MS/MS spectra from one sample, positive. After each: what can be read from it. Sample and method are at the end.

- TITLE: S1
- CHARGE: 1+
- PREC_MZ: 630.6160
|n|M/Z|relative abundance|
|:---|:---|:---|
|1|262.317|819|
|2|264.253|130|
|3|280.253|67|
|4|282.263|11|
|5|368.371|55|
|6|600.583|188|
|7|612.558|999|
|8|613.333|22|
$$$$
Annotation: Composition C42H80NO2+; not identified further. A better scan would help confirm this. Much of the strong signal is not assigned to this ion. RT = 24.4 min

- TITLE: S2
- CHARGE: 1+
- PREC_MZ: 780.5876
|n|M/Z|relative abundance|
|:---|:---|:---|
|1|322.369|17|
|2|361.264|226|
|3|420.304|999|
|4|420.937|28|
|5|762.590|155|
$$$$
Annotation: Best ion formula, uncertain: C45H83NO7P+. A better scan would help confirm this. RT = 22.9 min

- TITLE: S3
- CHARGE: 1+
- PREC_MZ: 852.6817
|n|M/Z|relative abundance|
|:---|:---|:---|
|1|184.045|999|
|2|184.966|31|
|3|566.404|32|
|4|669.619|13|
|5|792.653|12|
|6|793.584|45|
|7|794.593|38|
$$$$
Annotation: Best ion formula, uncertain: C50H95NO7P+. A better scan would help confirm this. RT = 23.8 min

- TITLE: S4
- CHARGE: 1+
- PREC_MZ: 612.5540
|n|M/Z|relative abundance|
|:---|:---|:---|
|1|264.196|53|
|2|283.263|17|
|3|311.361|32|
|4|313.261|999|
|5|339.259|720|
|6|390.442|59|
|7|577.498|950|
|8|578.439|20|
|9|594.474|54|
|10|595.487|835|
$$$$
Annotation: Best ion formula, uncertain: C37H74NO5+. A better scan would help confirm this. RT = 23.1 min

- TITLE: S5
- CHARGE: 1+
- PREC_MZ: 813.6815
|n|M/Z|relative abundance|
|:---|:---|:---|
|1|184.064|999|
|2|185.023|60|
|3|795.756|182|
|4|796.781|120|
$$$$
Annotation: Best ion formula, uncertain: C47H94N2O6P+. RT = 22.9 min

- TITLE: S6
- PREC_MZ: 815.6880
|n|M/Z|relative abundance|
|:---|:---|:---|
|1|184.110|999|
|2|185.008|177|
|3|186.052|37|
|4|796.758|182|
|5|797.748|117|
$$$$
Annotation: Best ion formula, uncertain: C47H94N2O6P+. What was isolated is the M+2 isotope of that ion. RT = 22.9 min

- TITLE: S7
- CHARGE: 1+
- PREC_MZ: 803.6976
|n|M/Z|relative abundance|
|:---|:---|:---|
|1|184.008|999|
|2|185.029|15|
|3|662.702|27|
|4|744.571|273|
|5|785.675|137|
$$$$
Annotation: Composition C46H96N2O6P+; not identified further. A better scan would help confirm this. RT = 23.9 min

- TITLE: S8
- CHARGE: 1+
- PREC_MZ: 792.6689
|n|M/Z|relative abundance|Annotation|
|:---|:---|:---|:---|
|1|264.223|523||
|2|264.838|17||
|3|366.333|16||
|4|600.630|48||
|5|612.564|999|C45H72+•|
|6|613.291|16||
|7|614.566|159||
|8|630.583|282|C41H76NO3+|
|9|667.614|51||
|10|668.590|29||
$$$$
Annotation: Probably HexCer 42:2;O2, C48H91NO8, as [M+H-H2O]+. A better scan would help confirm this. RT = 23.3 min

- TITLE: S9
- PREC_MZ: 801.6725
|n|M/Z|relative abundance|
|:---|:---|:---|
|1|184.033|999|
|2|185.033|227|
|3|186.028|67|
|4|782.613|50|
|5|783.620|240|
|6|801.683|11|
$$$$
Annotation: Best ion formula, uncertain: C46H92N2O6P+. What was isolated is the M+2 isotope of that ion. RT = 22.6 min

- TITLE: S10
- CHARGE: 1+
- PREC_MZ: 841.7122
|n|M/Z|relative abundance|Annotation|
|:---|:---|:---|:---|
|1|184.028|842|C8H9O3P+•|
|2|657.781|30||
|3|717.649|26||
|4|764.670|23||
|5|780.705|196||
|6|781.692|999|C47H94N2O4P+|
|7|782.685|260||
|8|794.667|22||
|9|812.495|20||
|10|823.796|281||
$$$$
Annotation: Probably SM 44:2;O2, C49H97N2O6P, as [M+H]+. A better scan would help confirm this. RT = 24.1 min

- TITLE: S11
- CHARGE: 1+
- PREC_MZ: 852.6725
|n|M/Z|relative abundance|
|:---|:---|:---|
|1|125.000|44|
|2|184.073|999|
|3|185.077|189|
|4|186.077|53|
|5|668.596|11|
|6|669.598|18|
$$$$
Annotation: [M+H]+ of PC O-42:5, C50H92NO7P. What was isolated is the M+2 isotope of that ion. RT = 22.7 min

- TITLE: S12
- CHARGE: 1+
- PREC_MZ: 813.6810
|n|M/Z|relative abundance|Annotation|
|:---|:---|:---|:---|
|1|184.037|999|C4H11NO5P+|
|2|618.618|35||
|3|651.663|26||
|4|689.570|47||
|5|753.649|54|C46H90O5P+|
|6|754.589|22||
|7|783.424|173||
|8|784.312|83||
|9|795.707|215||
|10|796.619|36||
$$$$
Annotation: Likely formula C47H93N2O6P ([M+H]+, ion C47H94N2O6P+). Class: Sphingolipids. RT = 23.6 min

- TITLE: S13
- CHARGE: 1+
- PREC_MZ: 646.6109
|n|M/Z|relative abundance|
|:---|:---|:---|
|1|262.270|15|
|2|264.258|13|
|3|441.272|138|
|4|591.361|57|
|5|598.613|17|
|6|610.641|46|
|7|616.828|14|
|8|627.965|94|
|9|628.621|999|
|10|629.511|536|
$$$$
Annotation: Best ion formula, uncertain: C42H80NO3+. A better scan would help confirm this. Much of the strong signal is not assigned to this ion. RT = 23.5 min

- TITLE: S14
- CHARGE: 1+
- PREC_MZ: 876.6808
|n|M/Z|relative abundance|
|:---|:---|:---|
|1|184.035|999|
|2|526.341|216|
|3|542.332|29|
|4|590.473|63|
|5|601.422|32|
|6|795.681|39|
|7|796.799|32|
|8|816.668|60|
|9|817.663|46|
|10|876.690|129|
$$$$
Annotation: Best ion formula, uncertain: C52H95NO7P+. A better scan would help confirm this. RT = 23.6 min

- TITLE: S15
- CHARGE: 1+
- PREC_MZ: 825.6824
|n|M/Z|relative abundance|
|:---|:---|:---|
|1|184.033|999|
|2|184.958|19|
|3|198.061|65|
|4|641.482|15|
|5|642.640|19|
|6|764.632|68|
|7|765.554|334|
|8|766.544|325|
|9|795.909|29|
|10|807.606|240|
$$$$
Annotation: Composition C48H94N2O6P+; not identified further. A better scan would help confirm this. RT = 22.6 min

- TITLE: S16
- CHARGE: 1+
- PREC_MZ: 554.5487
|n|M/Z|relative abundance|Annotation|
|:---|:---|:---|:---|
|1|270.279|334|C17H36NO+|
|2|271.282|41||
|3|283.263|73|C18H35O2+|
|4|284.267|8||
|5|288.290|16|C17H38NO2+|
|6|298.311|92|C19H40NO+|
|7|299.314|13||
|8|311.294|258|C20H39O2+|
|9|312.298|35||
|10|554.551|999|precursor|
$$$$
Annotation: Best ion formula, uncertain: C35H72NO3+. A better scan would help confirm this. RT = 23.9 min

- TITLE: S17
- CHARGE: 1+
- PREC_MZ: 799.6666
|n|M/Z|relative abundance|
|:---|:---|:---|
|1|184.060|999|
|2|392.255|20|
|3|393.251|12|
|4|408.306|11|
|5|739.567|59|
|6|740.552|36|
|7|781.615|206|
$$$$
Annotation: Best ion formula, uncertain: C46H92N2O6P+. A better scan would help confirm this. RT = 22.9 min

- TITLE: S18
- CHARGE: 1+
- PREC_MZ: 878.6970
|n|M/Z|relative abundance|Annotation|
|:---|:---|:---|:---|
|1|184.021|625||
|2|592.592|22||
|3|694.629|57|C50H80N+|
|4|695.596|29||
|5|817.727|101||
|6|818.642|999|C49H89NO6P+|
|7|819.628|389|C49H88O7P+|
|8|820.646|147||
|9|859.816|18||
|10|860.744|29||
$$$$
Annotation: Likely formula C52H96NO7P ([M+H]+, ion C52H97NO7P+). A better scan would help confirm this. RT = 23.9 min

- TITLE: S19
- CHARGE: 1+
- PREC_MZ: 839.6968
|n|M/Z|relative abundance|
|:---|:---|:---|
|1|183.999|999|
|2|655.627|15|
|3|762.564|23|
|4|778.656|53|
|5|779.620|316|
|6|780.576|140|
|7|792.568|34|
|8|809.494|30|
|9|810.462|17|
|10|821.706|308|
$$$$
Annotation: Best ion formula, uncertain: C49H96N2O6P+. A better scan would help confirm this. RT = 23.1 min

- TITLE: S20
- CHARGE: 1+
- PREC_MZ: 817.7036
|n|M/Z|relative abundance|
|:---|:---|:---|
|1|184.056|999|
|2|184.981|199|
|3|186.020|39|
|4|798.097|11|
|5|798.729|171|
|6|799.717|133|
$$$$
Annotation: Best ion formula, uncertain: C47H96N2O6P+. What was isolated is the M+2 isotope of that ion. RT = 24.0 min

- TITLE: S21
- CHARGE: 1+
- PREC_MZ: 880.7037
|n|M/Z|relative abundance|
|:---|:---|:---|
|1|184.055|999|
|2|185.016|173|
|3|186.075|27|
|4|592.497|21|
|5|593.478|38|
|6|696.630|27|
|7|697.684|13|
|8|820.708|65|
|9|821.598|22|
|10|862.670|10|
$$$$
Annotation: Best ion formula, uncertain: C52H97NO7P+. What was isolated is the M+2 isotope of that ion. RT = 23.7 min

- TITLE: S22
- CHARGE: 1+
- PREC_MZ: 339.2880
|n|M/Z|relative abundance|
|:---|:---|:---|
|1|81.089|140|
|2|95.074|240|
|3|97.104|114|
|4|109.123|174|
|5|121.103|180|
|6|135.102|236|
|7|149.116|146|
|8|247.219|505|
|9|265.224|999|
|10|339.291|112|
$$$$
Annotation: Composition C21H39O3+; not identified further. A better scan would help confirm this. Much of the strong signal is not assigned to this ion. RT = 23.2 min

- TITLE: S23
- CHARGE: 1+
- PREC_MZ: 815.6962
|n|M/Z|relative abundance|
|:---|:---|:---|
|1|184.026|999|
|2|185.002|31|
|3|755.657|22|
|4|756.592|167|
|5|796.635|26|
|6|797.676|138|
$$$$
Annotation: Best ion formula, uncertain: C47H96N2O6P+. A better scan would help confirm this. RT = 23.4 min

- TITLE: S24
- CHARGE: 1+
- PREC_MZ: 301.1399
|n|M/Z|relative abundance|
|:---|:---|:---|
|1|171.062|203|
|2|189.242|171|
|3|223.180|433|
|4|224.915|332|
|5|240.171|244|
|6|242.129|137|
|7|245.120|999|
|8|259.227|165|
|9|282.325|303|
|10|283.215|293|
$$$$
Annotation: Best ion formula, uncertain: C16H22NaO4+. RT = 24.3 min

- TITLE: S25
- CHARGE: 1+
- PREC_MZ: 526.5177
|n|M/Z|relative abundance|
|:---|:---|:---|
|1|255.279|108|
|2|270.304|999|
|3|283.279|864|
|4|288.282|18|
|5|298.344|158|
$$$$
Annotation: Composition C33H68NO3+; not identified further. A better scan would help confirm this. RT = 22.7 min

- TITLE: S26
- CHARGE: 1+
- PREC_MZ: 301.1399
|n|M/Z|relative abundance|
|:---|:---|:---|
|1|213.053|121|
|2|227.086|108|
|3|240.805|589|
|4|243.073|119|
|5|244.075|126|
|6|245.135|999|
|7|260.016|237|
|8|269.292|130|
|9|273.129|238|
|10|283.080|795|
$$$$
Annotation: Best ion formula, uncertain: C16H22NaO4+. A better scan would help confirm this. RT = 22.6 min

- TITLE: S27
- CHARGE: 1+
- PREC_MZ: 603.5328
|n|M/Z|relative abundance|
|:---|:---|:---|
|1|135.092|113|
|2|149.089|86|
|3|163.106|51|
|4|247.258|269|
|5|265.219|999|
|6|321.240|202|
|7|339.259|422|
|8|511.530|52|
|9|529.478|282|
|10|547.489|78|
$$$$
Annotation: Composition C39H71O4+; not identified further. A better scan would help confirm this. RT = 23.2 min

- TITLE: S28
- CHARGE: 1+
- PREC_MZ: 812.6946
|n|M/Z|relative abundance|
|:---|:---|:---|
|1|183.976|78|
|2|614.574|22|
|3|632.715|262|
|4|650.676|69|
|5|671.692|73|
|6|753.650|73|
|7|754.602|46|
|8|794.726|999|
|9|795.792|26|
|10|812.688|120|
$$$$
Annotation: Best ion formula, uncertain: C48H94NO8+. Much of the strong signal is not assigned to this ion. RT = 24.3 min

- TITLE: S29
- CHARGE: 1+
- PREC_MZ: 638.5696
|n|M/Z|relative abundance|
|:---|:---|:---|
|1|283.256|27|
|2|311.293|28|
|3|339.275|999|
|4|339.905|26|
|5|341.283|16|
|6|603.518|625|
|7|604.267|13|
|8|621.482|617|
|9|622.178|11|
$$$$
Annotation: Best ion formula, uncertain: C39H76NO5+. RT = 23.2 min

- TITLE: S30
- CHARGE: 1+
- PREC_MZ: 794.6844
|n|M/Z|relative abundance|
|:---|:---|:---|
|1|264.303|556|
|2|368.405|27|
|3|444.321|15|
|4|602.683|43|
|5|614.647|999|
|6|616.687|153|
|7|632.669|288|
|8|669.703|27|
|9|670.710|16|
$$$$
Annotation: Composition C48H92NO7+; not identified further. A better scan would help confirm this. RT = 24.3 min

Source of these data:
Organism: Homo sapiens
Preparation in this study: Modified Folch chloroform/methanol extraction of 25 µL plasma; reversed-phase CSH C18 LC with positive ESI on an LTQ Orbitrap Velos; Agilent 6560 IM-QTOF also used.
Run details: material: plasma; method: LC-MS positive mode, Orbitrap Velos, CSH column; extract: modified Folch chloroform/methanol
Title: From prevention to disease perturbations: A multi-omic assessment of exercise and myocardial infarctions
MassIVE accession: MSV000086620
